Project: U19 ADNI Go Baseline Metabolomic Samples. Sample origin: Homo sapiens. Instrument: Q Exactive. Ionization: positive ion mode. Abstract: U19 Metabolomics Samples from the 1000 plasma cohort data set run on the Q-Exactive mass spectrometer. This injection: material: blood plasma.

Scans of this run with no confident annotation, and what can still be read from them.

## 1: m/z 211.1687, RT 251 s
> 50 %: 80.9483,81.0703 [C6H9+],83.0860 [C6H11+],95.0858 [C7H11+],109.1013 [C8H13+],175.1478 [C13H19+] | 10–50 %: 67.0548 [C5H7+],69.0704 [C5H9+],88.0760,133.1010 [C10H13+]
ID: Probably FA 13:1;O, C13H24O3, as [M+H-H2O]+.

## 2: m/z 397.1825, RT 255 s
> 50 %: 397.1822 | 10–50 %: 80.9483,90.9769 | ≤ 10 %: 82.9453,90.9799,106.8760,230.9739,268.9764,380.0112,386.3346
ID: Best ion formula, uncertain: C18H30NaO8+. Another ion of the same compound would help confirm this.

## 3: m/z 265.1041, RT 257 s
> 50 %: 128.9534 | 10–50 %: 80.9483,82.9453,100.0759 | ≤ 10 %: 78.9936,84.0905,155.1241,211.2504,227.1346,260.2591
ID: Reads as inorganic or metal-containing ion.
